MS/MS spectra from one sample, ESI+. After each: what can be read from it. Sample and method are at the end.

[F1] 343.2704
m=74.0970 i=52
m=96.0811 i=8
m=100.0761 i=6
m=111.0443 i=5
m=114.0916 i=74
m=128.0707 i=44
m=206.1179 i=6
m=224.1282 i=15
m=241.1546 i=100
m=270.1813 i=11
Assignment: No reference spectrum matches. Tentative formulas, best first: C17H35N4O3+, score 0.80. If right, neutral C17H34N4O3, [M+H]+. If C17H35N4O3+: fragment formulas: 270.1813 C13H24N3O3+, 241.1546 C12H21N2O3+, 128.0707 C6H10NO2+, 114.0916 C6H12NO+, 111.0443 C6H7O2+, 100.0761 C5H10NO+, 96.0811 C6H10N+, 74.0970 C4H12N+. Retention 102 s.

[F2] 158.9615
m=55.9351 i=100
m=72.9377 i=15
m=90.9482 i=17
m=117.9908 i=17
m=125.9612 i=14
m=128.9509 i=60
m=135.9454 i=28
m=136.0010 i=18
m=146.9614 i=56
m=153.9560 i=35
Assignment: Reads as inorganic or metal-containing ion. Estimated probability 0.80. Retention 96 s.

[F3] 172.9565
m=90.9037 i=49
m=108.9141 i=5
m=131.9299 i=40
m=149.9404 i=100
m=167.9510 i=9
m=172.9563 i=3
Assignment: Reads as inorganic or metal-containing ion. Estimated probability 0.80. Retention 96 s.

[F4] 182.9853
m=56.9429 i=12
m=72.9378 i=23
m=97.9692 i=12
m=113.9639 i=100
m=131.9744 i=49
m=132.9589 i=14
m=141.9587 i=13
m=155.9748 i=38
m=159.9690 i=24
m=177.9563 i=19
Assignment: Reads as inorganic or metal-containing ion. Estimated probability 0.80. Retention 99 s.

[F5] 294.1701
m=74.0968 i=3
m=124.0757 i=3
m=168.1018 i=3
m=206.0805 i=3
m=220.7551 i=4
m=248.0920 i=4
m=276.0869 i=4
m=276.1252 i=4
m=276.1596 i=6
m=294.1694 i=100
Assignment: Ion formula C16H24NO4+; adduct and structure open. Retention 94 s.

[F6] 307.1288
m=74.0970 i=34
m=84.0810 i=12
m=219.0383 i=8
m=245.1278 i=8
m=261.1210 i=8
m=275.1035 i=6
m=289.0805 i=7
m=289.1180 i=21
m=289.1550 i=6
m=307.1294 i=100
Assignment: C15H19N2O5+; most likely C15H18N2O5 as [M+H]+. No structure assigned. Retention 89 s.

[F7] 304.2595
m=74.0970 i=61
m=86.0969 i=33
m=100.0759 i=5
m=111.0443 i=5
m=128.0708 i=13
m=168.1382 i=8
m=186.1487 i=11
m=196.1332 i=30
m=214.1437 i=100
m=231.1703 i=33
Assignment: Tentative composition C15H34N3O3+. This scan alone may not settle the call. Estimated probability 0.84. Retention 102 s.
Fragment ions: 74.0970: C4H12N+; 86.0969: C5H12N+; 100.0759: C5H10NO+; 111.0443: C6H7O2+; 128.0708: C6H10NO2+; 186.1487: C10H20NO2+; 231.1703: C11H23N2O3+

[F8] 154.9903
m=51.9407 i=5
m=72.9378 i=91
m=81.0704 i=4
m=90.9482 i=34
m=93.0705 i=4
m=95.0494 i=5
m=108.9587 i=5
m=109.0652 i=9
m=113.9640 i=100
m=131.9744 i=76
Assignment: Reads as inorganic or metal-containing ion. Estimated probability 0.80. Retention 95 s.

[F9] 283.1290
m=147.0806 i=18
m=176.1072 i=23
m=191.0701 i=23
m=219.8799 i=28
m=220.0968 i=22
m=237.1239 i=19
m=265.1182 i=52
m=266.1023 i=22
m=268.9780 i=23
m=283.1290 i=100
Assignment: Tentative composition C13H19N2O5+. Estimated probability 0.84. Retention 98 s.
Fragment ions: 147.0806: C10H11O+; 176.1072: C11H14NO+; 191.0701: C11H11O3+; 220.0968: C12H14NO3+; 237.1239: C12H17N2O3+; 265.1182: C13H17N2O4+; 266.1023: C13H16NO5+; 283.1290: C13H19N2O5+ precursor

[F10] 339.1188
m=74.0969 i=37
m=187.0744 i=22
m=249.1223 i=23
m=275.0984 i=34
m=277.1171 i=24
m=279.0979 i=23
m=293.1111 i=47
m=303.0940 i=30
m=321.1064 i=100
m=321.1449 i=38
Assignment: Tentative composition C15H19N2O7+. Retention 93 s.

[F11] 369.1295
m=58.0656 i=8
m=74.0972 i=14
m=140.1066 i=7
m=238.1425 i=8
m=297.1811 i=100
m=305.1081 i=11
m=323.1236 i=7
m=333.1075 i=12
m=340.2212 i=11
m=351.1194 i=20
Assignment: Tentative composition C16H21N2O8+. This ion alone may not settle the call. Much of the strong signal is not assigned to this ion. Retention 103 s.

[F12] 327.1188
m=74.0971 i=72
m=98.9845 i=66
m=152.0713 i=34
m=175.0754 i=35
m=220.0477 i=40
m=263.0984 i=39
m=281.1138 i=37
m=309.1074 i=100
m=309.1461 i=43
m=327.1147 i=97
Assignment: C14H19N2O7+; most likely C14H18N2O7 as [M+H]+. No structure assigned. Estimated probability 0.79. Retention 89 s.
Ranked candidates for C14H18N2O7 [M+H]+: Humilixanthin, O=C(O)C1=CC(=CC=NC(CCCO)C(=O)O)CC(C(=O)O)N1, p=0.20; NC(CCC(=O)OC(=O)C(N)Cc1ccc(O)c(O)c1)C(=O)O, p=0.05; none of these, p=0.75
Fragment ions: 74.0971: C4H12N+; 152.0713: C8H10NO2+; 175.0754: C11H11O2+; 220.0477: C10H8N2O4+•; 281.1138: C13H17N2O5+

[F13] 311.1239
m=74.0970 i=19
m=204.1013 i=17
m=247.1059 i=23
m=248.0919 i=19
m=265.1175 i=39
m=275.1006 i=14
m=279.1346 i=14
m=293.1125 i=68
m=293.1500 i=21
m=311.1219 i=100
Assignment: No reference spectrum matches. No formula scored well. Low-mass fragments fit 74.0970 C4H12N+. Retention 89 s.

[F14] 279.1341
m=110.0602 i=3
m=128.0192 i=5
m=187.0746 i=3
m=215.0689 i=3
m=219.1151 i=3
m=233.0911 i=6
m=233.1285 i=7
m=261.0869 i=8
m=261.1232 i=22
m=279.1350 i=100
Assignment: Tentative composition C14H19N2O4+. Estimated probability 0.58. Retention 88 s.
Fragment ions: 110.0602: C6H8NO+; 233.1285: C13H17N2O2+; 261.1232: C14H17N2O3+; 279.1350: C14H19N2O4+ precursor

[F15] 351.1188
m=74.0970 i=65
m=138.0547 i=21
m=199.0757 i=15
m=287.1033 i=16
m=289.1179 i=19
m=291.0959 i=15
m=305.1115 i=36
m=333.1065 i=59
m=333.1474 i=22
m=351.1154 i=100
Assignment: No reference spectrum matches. No formula scored well. Precursor loses CH2O2 + H2O to 287.1033. Low-mass fragments fit 74.0970 C4H12N+. Retention 89 s.

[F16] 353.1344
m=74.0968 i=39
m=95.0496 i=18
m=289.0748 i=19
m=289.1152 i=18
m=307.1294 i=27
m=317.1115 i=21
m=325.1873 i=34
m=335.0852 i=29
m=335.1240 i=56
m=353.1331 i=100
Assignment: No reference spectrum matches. No formula scored well. Precursor loses H2O to 335.1240, CH2O2 to 307.1294. Low-mass fragments fit 95.0496 C6H7O+, 74.0968 C4H12N+. Retention 87 s.

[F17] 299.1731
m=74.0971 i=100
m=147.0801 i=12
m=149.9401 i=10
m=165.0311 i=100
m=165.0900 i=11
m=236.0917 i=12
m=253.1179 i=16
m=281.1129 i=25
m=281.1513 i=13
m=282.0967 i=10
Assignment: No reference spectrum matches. No formula scored well. Low-mass fragments fit 74.0971 C4H12N+. Retention 93 s.

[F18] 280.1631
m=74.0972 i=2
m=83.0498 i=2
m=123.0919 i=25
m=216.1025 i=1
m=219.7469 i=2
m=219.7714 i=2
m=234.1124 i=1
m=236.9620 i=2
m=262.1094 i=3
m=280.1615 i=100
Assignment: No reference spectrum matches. No formula scored well. Low-mass fragments fit 123.0919 C7H11N2+, 83.0498 C5H7O+. Retention 94 s.

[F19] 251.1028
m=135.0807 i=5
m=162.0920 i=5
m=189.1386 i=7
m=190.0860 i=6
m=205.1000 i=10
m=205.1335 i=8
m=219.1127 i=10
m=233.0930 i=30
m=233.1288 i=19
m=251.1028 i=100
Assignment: Ion formula C12H15N2O4+; adduct and structure open. Retention 91 s.

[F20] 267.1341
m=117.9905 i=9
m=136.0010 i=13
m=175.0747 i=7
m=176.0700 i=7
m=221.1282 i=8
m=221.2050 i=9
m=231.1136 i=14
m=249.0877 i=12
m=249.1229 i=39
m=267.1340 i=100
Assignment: Tentative composition C13H19N2O4+. Retention 96 s.

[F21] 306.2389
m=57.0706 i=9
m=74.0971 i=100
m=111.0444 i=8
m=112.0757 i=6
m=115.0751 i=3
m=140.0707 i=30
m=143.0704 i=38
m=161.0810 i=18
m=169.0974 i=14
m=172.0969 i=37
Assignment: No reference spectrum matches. Tentative formulas, best first: C14H32N3O4+, score 0.42. Low-mass fragments fit 161.0810 C7H13O4+, 112.0757 C6H10NO+, 74.0971 C4H12N+. Retention 95 s.

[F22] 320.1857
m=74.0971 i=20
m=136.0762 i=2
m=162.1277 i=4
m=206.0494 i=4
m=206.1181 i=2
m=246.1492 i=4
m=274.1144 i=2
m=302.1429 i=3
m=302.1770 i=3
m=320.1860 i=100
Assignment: Tentative composition C18H26NO4+. Estimated probability 0.65. Retention 91 s.
Fragment ions: 74.0971: C4H12N+; 136.0762: C8H10NO+; 162.1277: C11H16N+; 206.1181: C12H16NO2+; 246.1492: C15H20NO2+; 320.1860: C18H26NO4+ precursor

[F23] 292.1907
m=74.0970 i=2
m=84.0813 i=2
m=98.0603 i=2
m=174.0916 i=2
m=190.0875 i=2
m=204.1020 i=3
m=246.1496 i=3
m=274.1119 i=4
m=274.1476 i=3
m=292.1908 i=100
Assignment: Tentative composition C17H26NO3+. Estimated probability 0.71. Retention 97 s.
Fragment ions: 74.0970: C4H12N+; 84.0813: C5H10N+; 98.0603: C5H8NO+; 174.0916: C11H12NO+; 190.0875: C11H12NO2+; 204.1020: C12H14NO2+; 246.1496: C15H20NO2+; 292.1908: C17H26NO3+ precursor

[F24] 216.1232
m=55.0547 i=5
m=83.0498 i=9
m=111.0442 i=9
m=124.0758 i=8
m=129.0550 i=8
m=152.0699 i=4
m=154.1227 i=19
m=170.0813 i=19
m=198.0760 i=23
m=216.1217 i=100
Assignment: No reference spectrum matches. No formula scored well. Precursor loses C2H6O to 170.0813. Low-mass fragments fit 170.0813 C8H12NO3+, 154.1227 C9H16NO+, 129.0550 C6H9O3+, 124.0758 C7H10NO+, 111.0442 C6H7O2+, 83.0498 C5H7O+, 55.0547 C4H7+. Retention 99 s.

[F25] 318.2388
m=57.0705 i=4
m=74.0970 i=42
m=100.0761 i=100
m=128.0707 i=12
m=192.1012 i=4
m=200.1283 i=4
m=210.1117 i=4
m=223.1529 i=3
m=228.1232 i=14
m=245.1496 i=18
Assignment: C15H32N3O4+; most likely C15H28N2O4 as [M+NH4]+. No structure assigned. This scan alone may not settle the call. Estimated probability 0.80. Retention 103 s.
Fragment ions: 57.0705: C4H9+; 74.0970: C4H12N+; 100.0761: C5H10NO+; 128.0707: C6H10NO2+; 200.1283: C10H18NO3+; 245.1496: C11H21N2O4+

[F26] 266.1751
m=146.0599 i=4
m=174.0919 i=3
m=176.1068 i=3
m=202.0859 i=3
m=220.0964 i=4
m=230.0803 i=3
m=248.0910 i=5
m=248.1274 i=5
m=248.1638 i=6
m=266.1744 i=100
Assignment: Ion formula C15H24NO3+; adduct and structure open. Retention 97 s.

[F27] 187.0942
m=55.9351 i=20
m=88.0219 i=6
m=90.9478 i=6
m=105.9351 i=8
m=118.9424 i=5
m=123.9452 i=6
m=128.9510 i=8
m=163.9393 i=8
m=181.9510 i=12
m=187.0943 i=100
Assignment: Ion formula C7H16NaO4+; adduct and structure open. This ion alone may not settle the call. Retention 92 s.

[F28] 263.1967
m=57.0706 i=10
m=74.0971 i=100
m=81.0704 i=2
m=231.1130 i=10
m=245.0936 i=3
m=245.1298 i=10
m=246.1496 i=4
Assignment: Tentative composition C12H27N2O4+. This ion alone may not settle the call. Estimated probability 0.89. Retention 95 s.
Fragment ions: 57.0706: C4H9+; 74.0971: C4H12N+

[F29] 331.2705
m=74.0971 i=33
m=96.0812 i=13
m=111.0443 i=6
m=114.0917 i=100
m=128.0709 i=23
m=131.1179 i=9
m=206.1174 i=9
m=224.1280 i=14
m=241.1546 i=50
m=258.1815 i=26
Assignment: Tentative composition C16H35N4O3+. This ion alone may not settle the call. Estimated probability 0.73. Retention 94 s.
Fragment ions: 74.0971: C4H12N+; 96.0812: C6H10N+; 111.0443: C6H7O2+; 114.0917: C6H12NO+; 128.0709: C6H10NO2+; 131.1179: C6H15N2O+; 258.1815: C12H24N3O3+

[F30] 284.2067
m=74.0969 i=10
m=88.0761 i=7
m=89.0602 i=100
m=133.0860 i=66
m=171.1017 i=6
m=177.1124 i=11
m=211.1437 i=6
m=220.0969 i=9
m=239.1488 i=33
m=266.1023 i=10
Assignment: C12H30NO6+; most likely C12H26O6 as [M+NH4]+. No structure assigned. Estimated probability 0.80. Retention 105 s.
Fragment ions: 89.0602: C4H9O2+; 133.0860: C6H13O3+; 171.1017: C9H15O3+; 239.1488: C10H23O6+

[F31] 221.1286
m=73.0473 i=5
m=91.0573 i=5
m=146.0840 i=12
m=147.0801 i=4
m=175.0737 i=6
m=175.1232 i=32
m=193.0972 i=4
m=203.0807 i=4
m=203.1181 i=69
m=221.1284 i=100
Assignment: C12H17N2O2+; most likely C12H16N2O2 as [M+H]+. No structure assigned. Estimated probability 0.74. Retention 93 s.
Fragment ions: 146.0840: C9H10N2+•; 147.0801: C10H11O+; 175.1232: C11H15N2+; 193.0972: C10H13N2O2+; 203.1181: C12H15N2O+; 221.1284: C12H17N2O2+ precursor

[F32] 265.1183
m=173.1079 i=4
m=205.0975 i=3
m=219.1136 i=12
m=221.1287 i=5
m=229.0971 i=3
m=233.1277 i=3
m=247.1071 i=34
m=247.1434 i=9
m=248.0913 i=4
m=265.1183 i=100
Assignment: Ion formula C13H17N2O4+; adduct and structure open. Retention 88 s.

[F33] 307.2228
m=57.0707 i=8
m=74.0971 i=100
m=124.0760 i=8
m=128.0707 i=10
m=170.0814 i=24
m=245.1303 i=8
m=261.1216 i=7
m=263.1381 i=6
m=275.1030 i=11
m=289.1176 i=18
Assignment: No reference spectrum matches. No formula scored well. Low-mass fragments fit 74.0971 C4H12N+. Retention 99 s.

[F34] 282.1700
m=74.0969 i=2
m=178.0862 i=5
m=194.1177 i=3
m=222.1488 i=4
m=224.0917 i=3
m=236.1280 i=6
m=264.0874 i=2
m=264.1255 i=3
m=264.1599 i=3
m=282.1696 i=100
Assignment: C15H24NO4+; most likely C15H23NO4 as [M+H]+. No structure assigned. Estimated probability 0.77. Retention 89 s.
Fragment ions: 74.0969: C4H12N+; 178.0862: C10H12NO2+; 194.1177: C11H16NO2+; 222.1488: C13H20NO2+; 224.0917: C11H14NO4+; 236.1280: C13H18NO3+; 264.1599: C15H22NO3+; 282.1696: C15H24NO4+ precursor

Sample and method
Source given for the study: environmental samples
Instrument: Q Exactive
This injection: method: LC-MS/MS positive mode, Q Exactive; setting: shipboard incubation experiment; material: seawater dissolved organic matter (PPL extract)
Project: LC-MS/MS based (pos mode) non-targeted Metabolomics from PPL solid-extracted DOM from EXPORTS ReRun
Keywords: dom, EXPORTS, Marine Metabolomics
